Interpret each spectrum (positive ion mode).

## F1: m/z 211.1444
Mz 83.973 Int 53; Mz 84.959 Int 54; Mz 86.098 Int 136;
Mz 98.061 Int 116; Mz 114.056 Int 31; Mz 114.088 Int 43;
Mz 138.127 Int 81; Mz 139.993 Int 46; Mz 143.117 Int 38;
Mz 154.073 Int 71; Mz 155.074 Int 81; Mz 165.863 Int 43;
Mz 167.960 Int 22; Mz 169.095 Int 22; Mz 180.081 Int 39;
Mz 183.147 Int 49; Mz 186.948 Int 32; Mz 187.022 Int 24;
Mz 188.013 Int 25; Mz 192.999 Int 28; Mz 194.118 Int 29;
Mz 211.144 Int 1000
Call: The ion is C11H19N2O2+. tR 5.1 min.

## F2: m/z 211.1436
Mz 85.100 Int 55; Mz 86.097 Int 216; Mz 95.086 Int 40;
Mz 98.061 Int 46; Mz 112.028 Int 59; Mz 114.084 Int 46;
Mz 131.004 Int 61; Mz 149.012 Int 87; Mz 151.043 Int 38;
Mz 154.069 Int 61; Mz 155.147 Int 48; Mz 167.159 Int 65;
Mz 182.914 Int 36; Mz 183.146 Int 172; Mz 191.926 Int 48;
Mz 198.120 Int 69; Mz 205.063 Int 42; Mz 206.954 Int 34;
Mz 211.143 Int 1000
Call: Likely formula C11H18N2O2 ([M+H]+, ion C11H19N2O2+). tR 5.4 min.

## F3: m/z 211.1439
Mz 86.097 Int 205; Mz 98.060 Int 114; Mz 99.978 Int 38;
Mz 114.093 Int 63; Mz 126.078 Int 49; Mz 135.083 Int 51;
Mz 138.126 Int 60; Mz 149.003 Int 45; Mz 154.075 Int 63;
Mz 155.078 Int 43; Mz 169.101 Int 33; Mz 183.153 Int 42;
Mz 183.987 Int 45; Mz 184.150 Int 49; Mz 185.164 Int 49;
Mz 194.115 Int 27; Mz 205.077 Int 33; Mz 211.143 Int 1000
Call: Tentatively Cyclo(proline-leucine), CC(C)CC1NC(=O)C2CCCN2C1=O or a related isomer (C11H18N2O2, [M+H]+). tR 5.2 min.

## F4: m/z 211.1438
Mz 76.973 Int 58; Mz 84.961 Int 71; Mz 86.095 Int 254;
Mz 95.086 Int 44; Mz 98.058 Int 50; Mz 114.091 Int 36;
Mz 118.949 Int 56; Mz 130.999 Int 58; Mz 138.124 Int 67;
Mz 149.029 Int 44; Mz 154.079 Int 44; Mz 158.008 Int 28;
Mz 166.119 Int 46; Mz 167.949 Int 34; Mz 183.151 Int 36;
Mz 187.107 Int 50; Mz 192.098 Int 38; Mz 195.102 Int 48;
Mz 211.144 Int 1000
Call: Likely formula C11H18N2O2 ([M+H]+, ion C11H19N2O2+). tR 5.4 min.

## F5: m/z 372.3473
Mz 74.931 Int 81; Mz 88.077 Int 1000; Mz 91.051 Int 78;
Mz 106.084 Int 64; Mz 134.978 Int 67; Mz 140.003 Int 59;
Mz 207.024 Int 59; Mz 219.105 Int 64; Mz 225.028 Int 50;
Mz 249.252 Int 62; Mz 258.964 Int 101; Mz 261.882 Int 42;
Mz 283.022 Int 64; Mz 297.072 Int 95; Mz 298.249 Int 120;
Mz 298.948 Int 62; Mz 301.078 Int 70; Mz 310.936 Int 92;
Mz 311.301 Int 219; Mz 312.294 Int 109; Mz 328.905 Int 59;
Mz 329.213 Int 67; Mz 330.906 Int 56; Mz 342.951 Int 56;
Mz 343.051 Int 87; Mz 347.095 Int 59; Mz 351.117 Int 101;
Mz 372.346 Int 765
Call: The ion is C22H46NO3+. tR 5.3 min.

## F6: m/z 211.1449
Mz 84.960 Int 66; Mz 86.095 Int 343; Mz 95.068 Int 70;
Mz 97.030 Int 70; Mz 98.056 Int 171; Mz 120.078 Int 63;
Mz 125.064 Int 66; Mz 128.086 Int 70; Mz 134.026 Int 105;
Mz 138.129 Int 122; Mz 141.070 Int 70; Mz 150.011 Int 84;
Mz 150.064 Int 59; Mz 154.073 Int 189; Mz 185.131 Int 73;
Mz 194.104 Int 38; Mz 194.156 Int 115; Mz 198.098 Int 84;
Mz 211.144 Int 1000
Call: Ion formula probably C11H19N2O2+. tR 5.3 min.

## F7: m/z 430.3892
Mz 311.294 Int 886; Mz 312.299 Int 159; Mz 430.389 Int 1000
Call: Tentatively bis(2-hydroxyethyl)-methyl-(2-octadecanoyloxyethyl)azanium, CCCCCCCCCCCCCCCCCC(=O)OCC[N+](C)(CCO)CCO or a related isomer (C25H52NO4, [M]+). tR 5.3 min.
Candidates, with the chance of each: bis(2-hydroxyethyl)-methyl-(2-octadecanoyloxyethyl)azanium, CCCCCCCCCCCCCCCCCC(=O)OCC[N+](C)(CCO)CCO as [M]+, p=62%; 2-(2-prop-2-enoxyethoxy)ethyl octadecanoate, C=CCOCCOCCOC(=O)CCCCCCCCCCCCCCCCC as [M+NH4]+, p=4%; 2-[2-[2-(methylamino)ethoxy]ethoxy]ethyl octadecanoate, CCCCCCCCCCCCCCCCCC(=O)OCCOCCOCCNC as [M+H]+, p=3%; something else, p=31%
Peak formulas, by exact mass: 311.294: C20H39O2+; 430.389: C25H52NO4+ precursor

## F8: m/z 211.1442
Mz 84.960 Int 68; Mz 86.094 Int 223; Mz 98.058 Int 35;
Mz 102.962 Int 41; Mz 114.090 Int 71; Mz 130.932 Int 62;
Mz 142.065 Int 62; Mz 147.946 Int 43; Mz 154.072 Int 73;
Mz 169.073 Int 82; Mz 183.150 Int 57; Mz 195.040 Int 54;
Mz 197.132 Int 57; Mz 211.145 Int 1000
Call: The ion is C11H19N2O2+. tR 5.2 min.

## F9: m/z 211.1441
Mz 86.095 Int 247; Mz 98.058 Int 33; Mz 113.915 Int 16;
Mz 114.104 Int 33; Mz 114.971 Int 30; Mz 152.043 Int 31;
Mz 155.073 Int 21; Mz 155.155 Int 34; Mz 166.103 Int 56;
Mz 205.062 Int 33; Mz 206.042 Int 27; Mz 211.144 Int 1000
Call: Likely formula C11H18N2O2 ([M+H]+, ion C11H19N2O2+). tR 5.5 min.
Peak formulas, by exact mass: 86.095: C5H12N+; 211.144: C11H19N2O2+ precursor

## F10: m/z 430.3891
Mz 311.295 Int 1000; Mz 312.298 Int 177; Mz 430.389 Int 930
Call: Tentatively bis(2-hydroxyethyl)-methyl-(2-octadecanoyloxyethyl)azanium, CCCCCCCCCCCCCCCCCC(=O)OCC[N+](C)(CCO)CCO or a related isomer (C25H52NO4, [M]+). tR 5.3 min.
Candidates, with the chance of each: bis(2-hydroxyethyl)-methyl-(2-octadecanoyloxyethyl)azanium, CCCCCCCCCCCCCCCCCC(=O)OCC[N+](C)(CCO)CCO as [M]+, p=62%; 2-(2-prop-2-enoxyethoxy)ethyl octadecanoate, C=CCOCCOCCOC(=O)CCCCCCCCCCCCCCCCC as [M+NH4]+, p=4%; 2-[2-[2-(methylamino)ethoxy]ethoxy]ethyl octadecanoate, CCCCCCCCCCCCCCCCCC(=O)OCCOCCOCCNC as [M+H]+, p=3%; something else, p=31%
Peak formulas, by exact mass: 311.295: C20H39O2+; 430.389: C25H52NO4+ precursor

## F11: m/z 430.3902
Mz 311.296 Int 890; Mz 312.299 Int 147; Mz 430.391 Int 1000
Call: Tentatively bis(2-hydroxyethyl)-methyl-(2-octadecanoyloxyethyl)azanium, CCCCCCCCCCCCCCCCCC(=O)OCC[N+](C)(CCO)CCO or a related isomer (C25H52NO4, [M]+). tR 5.3 min.
Candidates, with the chance of each: bis(2-hydroxyethyl)-methyl-(2-octadecanoyloxyethyl)azanium, CCCCCCCCCCCCCCCCCC(=O)OCC[N+](C)(CCO)CCO as [M]+, p=62%; 2-(2-prop-2-enoxyethoxy)ethyl octadecanoate, C=CCOCCOCCOC(=O)CCCCCCCCCCCCCCCCC as [M+NH4]+, p=4%; 2-[2-[2-(methylamino)ethoxy]ethoxy]ethyl octadecanoate, CCCCCCCCCCCCCCCCCC(=O)OCCOCCOCCNC as [M+H]+, p=3%; something else, p=31%
Peak formulas, by exact mass: 311.296: C20H39O2+; 430.391: C25H52NO4+ precursor

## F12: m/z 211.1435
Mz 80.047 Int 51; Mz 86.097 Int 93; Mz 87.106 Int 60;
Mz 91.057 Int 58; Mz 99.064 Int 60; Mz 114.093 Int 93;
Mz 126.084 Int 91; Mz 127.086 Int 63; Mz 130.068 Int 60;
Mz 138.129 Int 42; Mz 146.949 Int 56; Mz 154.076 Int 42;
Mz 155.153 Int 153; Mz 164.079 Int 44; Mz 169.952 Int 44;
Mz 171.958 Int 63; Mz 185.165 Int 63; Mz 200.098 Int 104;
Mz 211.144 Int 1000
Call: Likely formula C11H18N2O2 ([M+H]+, ion C11H19N2O2+). tR 5.3 min.

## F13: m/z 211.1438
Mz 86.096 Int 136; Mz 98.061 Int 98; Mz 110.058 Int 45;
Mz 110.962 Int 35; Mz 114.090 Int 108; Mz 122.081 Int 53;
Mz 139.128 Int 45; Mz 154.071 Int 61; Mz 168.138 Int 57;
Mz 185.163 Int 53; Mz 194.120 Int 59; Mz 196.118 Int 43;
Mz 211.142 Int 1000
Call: Likely formula C11H18N2O2 ([M+H]+, ion C11H19N2O2+). tR 5.4 min.
Peak formulas, by exact mass: 86.096: C5H12N+; 98.061: C5H8NO+; 114.090: C6H12NO+ loss of C5H7NO; 168.138: C10H18NO+ loss of HNCO; 211.142: C11H19N2O2+ precursor

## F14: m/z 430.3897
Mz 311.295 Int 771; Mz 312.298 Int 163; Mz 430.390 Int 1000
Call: Tentatively bis(2-hydroxyethyl)-methyl-(2-octadecanoyloxyethyl)azanium, CCCCCCCCCCCCCCCCCC(=O)OCC[N+](C)(CCO)CCO or a related isomer (C25H52NO4, [M]+). tR 5.3 min.
Candidates, with the chance of each: bis(2-hydroxyethyl)-methyl-(2-octadecanoyloxyethyl)azanium, CCCCCCCCCCCCCCCCCC(=O)OCC[N+](C)(CCO)CCO as [M]+, p=62%; 2-(2-prop-2-enoxyethoxy)ethyl octadecanoate, C=CCOCCOCCOC(=O)CCCCCCCCCCCCCCCCC as [M+NH4]+, p=4%; 2-[2-[2-(methylamino)ethoxy]ethoxy]ethyl octadecanoate, CCCCCCCCCCCCCCCCCC(=O)OCCOCCOCCNC as [M+H]+, p=3%; something else, p=31%
Peak formulas, by exact mass: 311.295: C20H39O2+; 430.390: C25H52NO4+ precursor

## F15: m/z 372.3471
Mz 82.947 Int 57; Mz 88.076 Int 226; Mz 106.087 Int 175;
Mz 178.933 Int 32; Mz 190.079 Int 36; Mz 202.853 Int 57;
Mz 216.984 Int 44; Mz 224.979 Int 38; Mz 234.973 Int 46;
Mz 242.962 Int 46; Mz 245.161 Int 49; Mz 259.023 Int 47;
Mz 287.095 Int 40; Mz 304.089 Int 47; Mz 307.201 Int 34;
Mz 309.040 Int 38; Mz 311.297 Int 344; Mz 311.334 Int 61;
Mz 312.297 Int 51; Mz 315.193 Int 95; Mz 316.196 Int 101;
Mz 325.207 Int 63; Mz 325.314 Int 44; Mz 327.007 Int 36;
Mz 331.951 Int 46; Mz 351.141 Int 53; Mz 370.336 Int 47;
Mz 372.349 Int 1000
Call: The ion is C22H46NO3+. tR 5.2 min.

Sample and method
Source given for the study: Homo sapiens
Instrument: maXis
Setting: anaerobic
Method: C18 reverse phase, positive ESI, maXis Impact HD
Strain: Propionibacterium acnes HL001PA1
Material: culture supernatant
Medium: reinforced clostridial medium
Extract: SPE, 100% methanol elution
Dataset: HMP cultures full set
Tags: bacteria, cultures, gut
MassIVE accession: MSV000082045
